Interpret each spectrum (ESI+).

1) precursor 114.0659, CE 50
strong (>30%): 44.0494 [C2H6N+ (loss of C2H2N2O)] 114.0658 [precursor]
medium (5-30%): 43.0177 [C2H3O+ (loss of C2H5N3)] 70.0647 72.0809 86.0714 [C3H8N3+ (loss of CO)]
weak (<5%): 86.0605
Call: [M+H]+ of C4H7N3O, probably Creatinine, CN1CC(=O)NC1=N. Class: Carboxylic acids and derivatives. (p = 0.87). Observed at 751 s.
Ranked candidates for C4H7N3O [M+H]+: 87% Creatinine, CN1CC(=O)NC1=N | 13% other

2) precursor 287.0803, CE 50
strong (>30%): 57.0337 [C3H5O+] 177.0676 [C7H14O3P+ (loss of C2H7O3P)] 180.0810 218.2783
Call: [M+H]+ of C9H20O6P2; best candidate, uncertain: CCC1(COP(C)(=O)OC)COP(C)(=O)OC1. This scan alone may not settle the call. (p = 0.66). Observed at 750 s.
Ranked candidates for C9H20O6P2 [M+H]+: 66% CCC1(COP(C)(=O)OC)COP(C)(=O)OC1 | 34% other

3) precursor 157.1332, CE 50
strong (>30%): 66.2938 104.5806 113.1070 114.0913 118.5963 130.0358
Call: Likely formula C8H16N2O ([M+H]+, ion C8H17N2O+). Some main peaks are unassigned, so the spectrum may be mixed. Observed at 750 s.

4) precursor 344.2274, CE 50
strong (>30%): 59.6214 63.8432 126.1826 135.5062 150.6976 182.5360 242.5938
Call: Best ion formula, uncertain: C14H34NO8+. This scan alone may not settle the call. Some main peaks are unassigned, so the spectrum may be mixed. Observed at 750 s.

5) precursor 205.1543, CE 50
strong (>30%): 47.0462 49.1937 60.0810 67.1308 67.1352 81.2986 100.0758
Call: Best ion formula, uncertain: C9H21N2O3+. Some main peaks are unassigned, so the spectrum may be mixed. Observed at 750 s.

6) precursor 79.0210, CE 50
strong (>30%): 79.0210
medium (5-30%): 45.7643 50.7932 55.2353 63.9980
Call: Ion formula C2H7OS+; adduct and structure open. This scan alone may not settle the call. Observed at 750 s.

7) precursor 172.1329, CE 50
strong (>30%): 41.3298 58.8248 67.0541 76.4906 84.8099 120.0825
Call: Ion formula C9H18NO2+; adduct and structure open. This scan alone may not settle the call. Some main peaks are unassigned, so the spectrum may be mixed. Observed at 750 s.

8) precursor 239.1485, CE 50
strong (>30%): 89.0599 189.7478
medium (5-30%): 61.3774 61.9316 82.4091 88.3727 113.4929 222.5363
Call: Ion formula C10H23O6+; adduct and structure open. This scan alone may not settle the call. Some main peaks are unassigned, so the spectrum may be mixed. Observed at 751 s.

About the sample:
Organism or sample type: Homo sapiens (uninfected)
Instrument: Thermo Orbitrap Exploris 240
Dose: 41 µM
Material: red blood cells
Health: uninfected
Time: 8 h
Sample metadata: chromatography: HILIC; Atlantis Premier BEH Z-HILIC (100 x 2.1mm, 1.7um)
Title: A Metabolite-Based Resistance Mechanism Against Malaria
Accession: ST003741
